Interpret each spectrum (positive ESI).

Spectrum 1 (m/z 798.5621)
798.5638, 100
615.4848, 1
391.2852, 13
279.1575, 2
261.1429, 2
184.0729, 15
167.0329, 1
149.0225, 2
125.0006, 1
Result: Likely the lipid PC 36:4;O (C44H80NO9P, [M+H]+). Observed at 5.5 min.
Peak formulas, by exact mass: 125.0006 C2H6O4P+ | 149.0225 C8H5O3+ | 184.0729 C5H15NO4P+ | 391.2852 C24H39O4+ | 798.5638 precursor

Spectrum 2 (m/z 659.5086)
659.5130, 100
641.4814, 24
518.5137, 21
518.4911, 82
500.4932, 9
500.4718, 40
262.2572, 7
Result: Likely the lipid PE-Cer 34:2;O2 (C36H71N2O6P, [M+H]+). Observed at 5.4 min.
Peak formulas, by exact mass: 518.4911 C34H64NO2+ | 641.4814 C36H68NO6P+• | 659.5130 precursor

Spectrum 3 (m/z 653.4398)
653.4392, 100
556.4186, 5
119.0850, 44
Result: Ion formula probably C40H61O7+. This ion alone may not settle the call. Observed at 5.5 min.
Peak formulas, by exact mass: 119.0850 C9H11+ | 653.4392 precursor

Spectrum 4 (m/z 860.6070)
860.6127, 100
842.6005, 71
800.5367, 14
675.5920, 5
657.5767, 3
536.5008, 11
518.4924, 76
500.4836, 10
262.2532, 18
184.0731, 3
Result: Tentatively the lipid Hex2Cer 34:2;O2 (C46H85NO13, [M+H]+). Observed at 5.4 min.
Peak formulas, by exact mass: 262.2532 C18H32N+ | 500.4836 C34H62NO+ | 518.4924 C34H64NO2+ | 675.5920 C43H79O5+ | 842.6005 C46H84NO12+ (loss of H2O) | 860.6127 precursor

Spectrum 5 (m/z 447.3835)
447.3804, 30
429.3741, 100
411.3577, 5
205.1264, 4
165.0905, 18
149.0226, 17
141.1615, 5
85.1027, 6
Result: Ion formula probably C29H51O3+. This ion alone may not settle the call. Observed at 5.5 min.
Peak formulas, by exact mass: 165.0905 C10H13O2+ | 429.3741 C29H49O2+ (loss of H2O) | 447.3804 precursor

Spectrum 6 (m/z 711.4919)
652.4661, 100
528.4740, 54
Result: Ion formula probably C42H67N2O7+. This ion alone may not settle the call. Observed at 5.5 min.

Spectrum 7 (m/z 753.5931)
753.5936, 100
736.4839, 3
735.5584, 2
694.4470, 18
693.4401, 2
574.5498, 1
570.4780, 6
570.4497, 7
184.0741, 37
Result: Ion C43H82N2O6P+, likely [M+H]+ of C43H81N2O6P; structure open. Observed at 5.7 min.
Peak formulas, by exact mass: 184.0741 C5H15NO4P+ | 753.5936 precursor

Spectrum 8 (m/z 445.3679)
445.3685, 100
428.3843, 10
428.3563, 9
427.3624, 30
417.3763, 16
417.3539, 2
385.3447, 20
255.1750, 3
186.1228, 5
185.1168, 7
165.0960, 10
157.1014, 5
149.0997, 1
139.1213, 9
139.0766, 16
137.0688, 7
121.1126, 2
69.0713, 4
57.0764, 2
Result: Ion formula probably C29H49O3+. Observed at 5.6 min.

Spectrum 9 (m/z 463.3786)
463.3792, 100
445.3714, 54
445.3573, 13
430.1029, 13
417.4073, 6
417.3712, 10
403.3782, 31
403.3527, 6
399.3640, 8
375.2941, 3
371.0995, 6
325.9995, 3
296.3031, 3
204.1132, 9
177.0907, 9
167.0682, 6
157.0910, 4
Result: Ion formula probably C29H51O4+. Observed at 5.4 min.

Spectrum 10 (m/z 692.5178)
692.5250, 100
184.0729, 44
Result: Likely the lipid PC 29:0 (C37H74NO8P, [M+H]+). Observed at 5.6 min.
Peak formulas, by exact mass: 184.0729 C5H15NO4P+ | 692.5250 precursor

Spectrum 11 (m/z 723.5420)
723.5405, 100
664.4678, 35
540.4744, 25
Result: Tentatively the lipid SM 34:2;O2 (C39H77N2O6P, [M+Na]+). Observed at 5.3 min.
Peak formulas, by exact mass: 540.4744 C34H63NNaO2+ | 664.4678 C36H68NNaO6P+ (loss of C3H9N) | 723.5405 precursor

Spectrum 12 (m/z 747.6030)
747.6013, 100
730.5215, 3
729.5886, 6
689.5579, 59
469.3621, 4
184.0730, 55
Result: Tentatively the lipid SM 36:1;O3 (C41H83N2O7P, [M+H]+). A better scan would help confirm this. Observed at 5.5 min.
Peak formulas, by exact mass: 184.0730 C5H15NO4P+ | 689.5579 C38H78N2O6P+ (loss of C3H6O) | 729.5886 C41H82N2O6P+ (loss of H2O) | 747.6013 precursor

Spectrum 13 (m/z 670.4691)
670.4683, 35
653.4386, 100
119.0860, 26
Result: Ion C40H64NO7+, likely [M+NH4]+ of C40H60O7; structure open. Observed at 5.5 min.
Peak formulas, by exact mass: 119.0860 C9H11+ | 653.4386 C40H61O7+ (loss of NH3) | 670.4683 precursor
Candidates for C40H60O7 [M+NH4]+, with the chance of each: CCCCCCCCCCCCCCCCCC(=O)OCC(O)C1OC(c2ccc(C)cc2)OC2COC(c3ccc(C)cc3)OC21, p=30% | CCCCCCCCCCCCCCCCCC(=O)OCC(O)C1OC(c2ccc(C)c(C)c2)OC2COC(c3ccccc3)OC21 (in silico), p=3% | CCCCCCCCCCCCCCCC(=O)OCC(O)C1OC(c2ccc(CC)cc2)OC2COC(c3ccc(CC)cc3)OC21 (in silico), p=3% | other, p=64%

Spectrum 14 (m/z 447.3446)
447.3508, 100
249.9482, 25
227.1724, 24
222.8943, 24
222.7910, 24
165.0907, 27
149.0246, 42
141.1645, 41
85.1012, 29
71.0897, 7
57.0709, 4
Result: Ion formula probably C28H47O4+. Observed at 5.4 min.
Peak formulas, by exact mass: 57.0709 C4H9+ | 85.1012 C6H13+ | 141.1645 C10H21+ | 149.0246 C8H5O3+ | 165.0907 C10H13O2+ | 447.3508 precursor

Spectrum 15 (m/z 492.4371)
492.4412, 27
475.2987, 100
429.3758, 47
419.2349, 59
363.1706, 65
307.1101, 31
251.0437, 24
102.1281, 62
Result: Ion formula probably C31H58NO3+. A better scan would help confirm this. Much of the strong signal is not assigned to this ion. Observed at 5.6 min.

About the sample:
Sample origin: Homo sapiens
Clinical group: control
Material: plasma
Data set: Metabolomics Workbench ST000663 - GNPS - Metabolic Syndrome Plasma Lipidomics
